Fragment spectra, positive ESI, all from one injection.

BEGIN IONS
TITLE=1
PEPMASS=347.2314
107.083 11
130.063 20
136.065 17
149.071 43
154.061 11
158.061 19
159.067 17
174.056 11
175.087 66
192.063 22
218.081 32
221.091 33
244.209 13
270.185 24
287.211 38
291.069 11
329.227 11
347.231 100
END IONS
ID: Likely formula C20H30N2O3 ([M+H]+, ion C20H31N2O3+). It comes off at 7.1 min.
Fragment ions: 347.231: C20H31N2O3+ precursor; 287.211: C18H27N2O+ (C2H4O2 lost); 270.185: C18H24NO+ (C2H7NO2 lost); 221.091: C11H13N2O3+ (C9H18 lost); 218.081: C12H12NO3+ (C8H19N lost); 175.087: C10H11N2O+ (C10H20O2 lost); 174.056: C10H8NO2+ (C10H23NO lost); 158.061: C10H8NO+ (C10H23NO2 lost); 149.071: C8H9N2O+ (C12H22O2 lost); 107.083: C3H11N2O2+

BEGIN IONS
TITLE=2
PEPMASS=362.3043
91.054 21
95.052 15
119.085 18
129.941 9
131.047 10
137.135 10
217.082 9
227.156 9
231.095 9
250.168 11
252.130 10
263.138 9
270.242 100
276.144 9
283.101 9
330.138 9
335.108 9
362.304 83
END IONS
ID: Tentative composition C23H40NO2+. It comes off at 7.1 min.
Candidates, with the chance of each: 0.07 Benzyl-(1-ethoxycarbonyl-undecyl)-dimethyl-ammonium, CCCCCCCCCCC(C(=O)OCC)[N+](C)(C)Cc1ccccc1 as [M]+; 0.05 CN(CCCCCCCCCCCCCCC(=O)O)Cc1ccccc1 as [M+H]+ (in silico); 0.88 not listed
Fragment ions: 362.304: C23H40NO2+ precursor; 270.242: C16H32NO2+ (C7H8 lost); 119.085: C9H11+; 91.054: C7H7+

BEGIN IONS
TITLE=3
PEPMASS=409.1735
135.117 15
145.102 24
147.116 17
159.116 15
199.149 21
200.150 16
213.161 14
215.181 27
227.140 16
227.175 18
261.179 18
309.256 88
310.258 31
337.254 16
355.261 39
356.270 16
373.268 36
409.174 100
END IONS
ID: Tentative composition C21H26N2NaO5+. Another ion of the same compound would help confirm this. It comes off at 7.9 min.

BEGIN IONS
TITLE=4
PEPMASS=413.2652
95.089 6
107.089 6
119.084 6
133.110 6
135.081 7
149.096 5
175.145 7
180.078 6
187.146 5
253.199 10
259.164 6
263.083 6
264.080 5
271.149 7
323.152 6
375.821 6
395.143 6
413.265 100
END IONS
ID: Tentative composition C24H38NaO4+. A better scan would help confirm this. It comes off at 7.4 min.

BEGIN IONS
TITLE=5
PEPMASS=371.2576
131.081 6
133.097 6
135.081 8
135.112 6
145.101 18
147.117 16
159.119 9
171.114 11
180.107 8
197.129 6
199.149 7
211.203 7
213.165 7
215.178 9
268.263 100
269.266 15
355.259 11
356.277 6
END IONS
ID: Tentative composition C24H35O3+. Much of the strong signal is not assigned to this ion. It comes off at 8.0 min.

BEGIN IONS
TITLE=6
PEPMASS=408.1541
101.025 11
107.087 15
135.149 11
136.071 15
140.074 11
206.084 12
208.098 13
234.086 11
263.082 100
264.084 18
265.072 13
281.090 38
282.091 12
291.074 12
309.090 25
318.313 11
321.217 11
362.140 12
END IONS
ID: Likely formula C22H21N3O5 ([M+H]+, ion C22H22N3O5+). A better scan would help confirm this. It comes off at 7.1 min.
Candidates for C22H21N3O5 [M+H]+, with the chance of each: 0.21 CC(C)C(NC(=O)c1cc2c([nH]c3ccccc32)c(-c2ccc(CO)o2)n1)C(=O)O (in silico); 0.79 not listed
Fragment ions: 309.090: C17H13N2O4+ (C5H9NO lost); 281.090: C16H13N2O3+ (C6H9NO2 lost); 263.082: C16H11N2O2+ (C6H11NO3 lost); 234.086: C11H12N3O3+ (C11H10O2 lost); 208.098: C11H14NO3+; 136.071: C3H10N3O3+; 107.087: C8H11+; 101.025: C4H5O3+

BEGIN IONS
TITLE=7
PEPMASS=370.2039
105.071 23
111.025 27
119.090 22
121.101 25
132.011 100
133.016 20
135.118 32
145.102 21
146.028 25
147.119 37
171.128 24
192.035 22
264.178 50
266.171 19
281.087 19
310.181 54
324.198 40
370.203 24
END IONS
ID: Tentative composition C19H32NO4S+. It comes off at 7.2 min.
Fragment ions: 370.203: C19H32NO4S+ precursor; 324.198: C18H30NO2S+ (CH2O2 lost); 147.119: C8H19S+; 146.028: C5H8NO2S+; 145.102: C11H13+; 135.118: C10H15+; 132.011: C4H6NO2S+; 121.101: C9H13+; 119.090: C6H15S+; 105.071: C8H9+

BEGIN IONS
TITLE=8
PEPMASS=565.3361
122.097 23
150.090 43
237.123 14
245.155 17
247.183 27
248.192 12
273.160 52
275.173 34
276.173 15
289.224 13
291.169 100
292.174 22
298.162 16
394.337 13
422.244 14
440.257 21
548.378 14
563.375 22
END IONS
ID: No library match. No confident formula. Small ions: 122.097 C8H12N+. It comes off at 7.4 min.

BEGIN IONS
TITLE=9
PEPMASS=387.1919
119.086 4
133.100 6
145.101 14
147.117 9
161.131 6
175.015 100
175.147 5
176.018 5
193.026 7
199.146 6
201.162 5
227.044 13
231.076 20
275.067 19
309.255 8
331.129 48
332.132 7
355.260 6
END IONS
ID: Tentative composition C19H32O6P+. It comes off at 7.9 min.
Candidates for C19H31O6P [M+H]+, with the chance of each: 0.18 CC(C)(C)c1ccc(OP2(=O)OCC(CO)(CO)CO2)c(C(C)(C)C)c1 (in silico); 0.82 not listed
Fragment ions: 331.129: C15H24O6P+ (C4H8 lost); 275.067: C11H16O6P+ (C8H16 lost); 193.026: C6H10O5P+ (C13H22O lost); 175.015: C6H8O4P+; 147.117: C11H15+; 145.101: C11H13+; 133.100: C10H13+; 119.086: C9H11+

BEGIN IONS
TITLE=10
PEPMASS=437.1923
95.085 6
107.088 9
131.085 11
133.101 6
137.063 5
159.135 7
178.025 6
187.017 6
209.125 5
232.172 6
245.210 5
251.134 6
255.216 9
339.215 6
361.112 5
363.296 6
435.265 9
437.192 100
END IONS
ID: Tentative composition C24H30NaO6+. A better scan would help confirm this. It comes off at 7.7 min.

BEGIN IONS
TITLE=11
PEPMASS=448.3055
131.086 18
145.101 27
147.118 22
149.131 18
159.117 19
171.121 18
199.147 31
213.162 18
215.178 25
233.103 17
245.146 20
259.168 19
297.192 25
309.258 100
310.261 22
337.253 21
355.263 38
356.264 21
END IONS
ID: Tentative composition C26H42NO5+. Likely class: Steroids and steroid derivatives. It comes off at 6.9 min.
Fragment ions: 355.263: C24H35O2+ (C2H7NO3 lost); 337.253: C24H33O+ (C2H9NO4 lost); 309.258: C23H33+ (C3H9NO5 lost); 259.168: C17H23O2+ (C9H19NO3 lost); 199.147: C15H19+; 159.117: C12H15+; 147.118: C11H15+; 145.101: C11H13+; 131.086: C10H11+

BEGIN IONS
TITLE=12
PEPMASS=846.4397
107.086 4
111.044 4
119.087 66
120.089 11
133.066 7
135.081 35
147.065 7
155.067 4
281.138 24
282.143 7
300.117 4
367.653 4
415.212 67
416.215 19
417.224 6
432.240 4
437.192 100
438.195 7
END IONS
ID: Tentative composition C48H64NO12+. Another ion of the same compound would help confirm this. It comes off at 8.2 min.
Fragment ions: 437.192: C33H25O+; 415.212: C24H31O6+; 281.138: C15H21O5+; 147.065: C6H11O4+; 135.081: C9H11O+; 133.066: C9H9O+; 119.087: C9H11+; 111.044: C6H7O2+

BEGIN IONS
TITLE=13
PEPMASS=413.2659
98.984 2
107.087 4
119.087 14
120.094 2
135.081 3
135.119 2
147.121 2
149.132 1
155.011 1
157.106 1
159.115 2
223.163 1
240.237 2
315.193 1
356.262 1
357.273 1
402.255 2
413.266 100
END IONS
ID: Tentative composition C24H38NaO4+. It comes off at 7.9 min.
Candidates for C24H38O4 [M+Na]+, with the chance of each: 0.12 Apocholic acid, CC(CCC(=O)O)C1CCC2=C3CCC4CC(O)CCC4(C)C3CC(O)C21C; 0.88 not listed
Fragment ions: 413.266: C24H38NaO4+ precursor; 315.193: C18H28NaO3+ (C6H10O lost); 135.081: C9H11O+; 119.087: C9H11+; 107.087: C8H11+

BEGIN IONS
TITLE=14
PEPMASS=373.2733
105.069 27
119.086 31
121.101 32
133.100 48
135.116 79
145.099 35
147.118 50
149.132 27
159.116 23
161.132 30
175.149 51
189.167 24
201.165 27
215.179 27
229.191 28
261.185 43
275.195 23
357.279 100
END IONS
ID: Composition C24H37O3+; not identified further. Likely class: Steroids and steroid derivatives. It comes off at 7.7 min.
Fragment ions: 261.185: C17H25O2+ (C7H12O lost); 215.179: C16H23+ (C8H14O3 lost); 201.165: C15H21+ (C9H16O3 lost); 175.149: C13H19+ (C11H18O3 lost); 161.132: C12H17+; 159.116: C12H15+; 149.132: C11H17+; 147.118: C11H15+; 135.116: C10H15+; 121.101: C9H13+; 119.086: C9H11+

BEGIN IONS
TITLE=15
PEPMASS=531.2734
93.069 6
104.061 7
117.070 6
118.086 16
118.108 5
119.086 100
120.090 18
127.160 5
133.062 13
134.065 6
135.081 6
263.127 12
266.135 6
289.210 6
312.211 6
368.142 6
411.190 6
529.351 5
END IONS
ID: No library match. No confident formula. Small ions: 119.086 C9H11+, 118.086 C5H12NO2+, 117.070 C9H9+. It comes off at 8.1 min.

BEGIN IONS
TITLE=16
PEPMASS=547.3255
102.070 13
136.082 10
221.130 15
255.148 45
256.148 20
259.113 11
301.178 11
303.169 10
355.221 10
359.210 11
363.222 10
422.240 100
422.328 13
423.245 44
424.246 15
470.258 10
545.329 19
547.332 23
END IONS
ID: Likely formula C32H42N4O4 ([M+H]+, ion C32H43N4O4+). Likely class: Tetrapyrroles and derivatives. A better scan would help confirm this. It comes off at 6.9 min.
Fragment ions: 303.169: C17H23N2O3+; 301.178: C19H25O3+; 259.113: C19H15O+; 255.148: C16H19N2O+; 221.130: C12H17N2O2+

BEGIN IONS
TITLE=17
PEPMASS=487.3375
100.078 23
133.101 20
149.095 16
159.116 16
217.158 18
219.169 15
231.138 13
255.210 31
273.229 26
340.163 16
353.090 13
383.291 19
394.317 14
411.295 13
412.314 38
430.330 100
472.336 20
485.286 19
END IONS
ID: Tentative composition C30H47O5+. A better scan would help confirm this. Much of the strong signal is not assigned to this ion. It comes off at 6.9 min.

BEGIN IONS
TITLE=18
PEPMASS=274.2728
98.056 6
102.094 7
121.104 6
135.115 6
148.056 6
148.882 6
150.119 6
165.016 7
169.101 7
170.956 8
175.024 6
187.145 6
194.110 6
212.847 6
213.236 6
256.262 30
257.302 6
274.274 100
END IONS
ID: Tentative composition C16H36NO2+. It comes off at 7.0 min.

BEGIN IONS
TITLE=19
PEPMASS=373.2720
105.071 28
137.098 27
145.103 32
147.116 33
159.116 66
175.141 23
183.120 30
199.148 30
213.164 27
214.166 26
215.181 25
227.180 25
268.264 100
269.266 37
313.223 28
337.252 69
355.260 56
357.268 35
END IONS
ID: Composition C24H37O3+; not identified further. It comes off at 8.1 min.

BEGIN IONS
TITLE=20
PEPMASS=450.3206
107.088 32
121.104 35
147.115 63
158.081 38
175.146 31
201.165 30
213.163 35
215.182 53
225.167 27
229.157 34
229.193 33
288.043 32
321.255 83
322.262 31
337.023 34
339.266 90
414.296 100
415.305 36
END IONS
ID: Tentatively glycodeoxycholic acid, CC(CCC(=O)NCC(=O)O)C1CCC2C3CCC4CC(O)CCC4(C)C3CC(O)C12C (C26H43NO5, [M+H]+). It comes off at 7.4 min.

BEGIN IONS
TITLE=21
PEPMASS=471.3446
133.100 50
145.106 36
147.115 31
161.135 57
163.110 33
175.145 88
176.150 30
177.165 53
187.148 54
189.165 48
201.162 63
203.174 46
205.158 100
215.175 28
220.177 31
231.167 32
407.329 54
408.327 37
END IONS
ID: Composition C30H47O4+; not identified further. It comes off at 7.5 min.

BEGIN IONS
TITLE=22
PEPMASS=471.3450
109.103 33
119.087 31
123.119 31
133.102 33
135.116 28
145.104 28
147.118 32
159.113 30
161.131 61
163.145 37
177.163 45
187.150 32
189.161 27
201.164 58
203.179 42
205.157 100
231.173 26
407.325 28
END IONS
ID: Composition C30H47O4+; not identified further. It comes off at 7.0 min.

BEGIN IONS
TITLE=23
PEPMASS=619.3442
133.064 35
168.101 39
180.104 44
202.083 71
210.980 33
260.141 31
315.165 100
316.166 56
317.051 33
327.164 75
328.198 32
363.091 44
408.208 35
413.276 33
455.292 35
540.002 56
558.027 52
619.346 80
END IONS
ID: Likely Stercobilinogen, CCC1C(=O)NC(Cc2[nH]c(Cc3[nH]c(CC4NC(=O)C(C)C4CC)c(C)c3CCC(=O)O)c(CCC(=O)O)c2C)C1C (C33H48N4O6, [M+Na]+). A better scan would help confirm this. It comes off at 7.5 min.
Candidates for C33H48N4O6 [M+Na]+, with the chance of each: 0.72 Stercobilinogen, CCC1C(=O)NC(Cc2[nH]c(Cc3[nH]c(CC4NC(=O)C(C)C4CC)c(C)c3CCC(=O)O)c(CCC(=O)O)c2C)C1C; 0.28 not listed
Fragment ions: 619.346: C33H48N4NaO6+ precursor; 168.101: C9H14NO2+

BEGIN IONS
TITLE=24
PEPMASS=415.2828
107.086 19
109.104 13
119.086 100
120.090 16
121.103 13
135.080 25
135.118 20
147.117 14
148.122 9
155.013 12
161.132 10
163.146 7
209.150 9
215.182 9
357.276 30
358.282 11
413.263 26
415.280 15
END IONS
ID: Likely formula C24H40O4 ([M+Na]+, ion C24H40NaO4+). Likely class: Steroids and steroid derivatives. A better scan would help confirm this. It comes off at 7.8 min.
Candidates for C24H40O4 [M+Na]+, with the chance of each: 0.18 Deoxycholic acid, CC(CCC(=O)O)C1CCC2C3CCC4CC(O)CCC4(C)C3CC(O)C12C; 0.09 1beta,3alpha-Dihydroxy-5beta-cholan-24-oic Acid, CC(CCC(=O)O)C1CCC2C3CCC4CC(O)CC(O)C4(C)C3CCC12C; 0.08 CC(CCC(=O)O)C1CCC2C3CCC4CC(O)CCC4(C)C3C(O)CC12C; 0.06 Hyodeoxycholic acid, CC(CCC(=O)O)C1CCC2C3CC(O)C4CC(O)CCC4(C)C3CCC12C; 0.06 Avideoxycholic acid, CC(CCC(=O)O)C1C(O)CC2C3CCC4CC(O)CCC4(C)C3CCC21C; 0.53 not listed
Fragment ions: 415.280: C24H40NaO4+ precursor; 215.182: C16H23+; 209.150: C11H22NaO2+; 147.117: C11H15+; 135.118: C10H15+; 135.080: C9H11O+; 121.103: C9H13+; 119.086: C9H11+; 107.086: C8H11+

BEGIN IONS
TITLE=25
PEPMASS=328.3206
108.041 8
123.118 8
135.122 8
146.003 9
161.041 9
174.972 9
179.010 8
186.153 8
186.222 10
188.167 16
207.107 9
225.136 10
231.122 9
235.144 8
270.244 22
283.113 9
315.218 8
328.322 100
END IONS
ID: Tentative composition C20H42NO2+. It comes off at 7.3 min.

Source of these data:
Organism or sample type: Homo sapiens
MS platform: maXis
Study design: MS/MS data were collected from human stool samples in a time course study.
Method: maXis instrument, MS/MS
Material: stool
Data set: Human Stool Study from Human Stool
Repository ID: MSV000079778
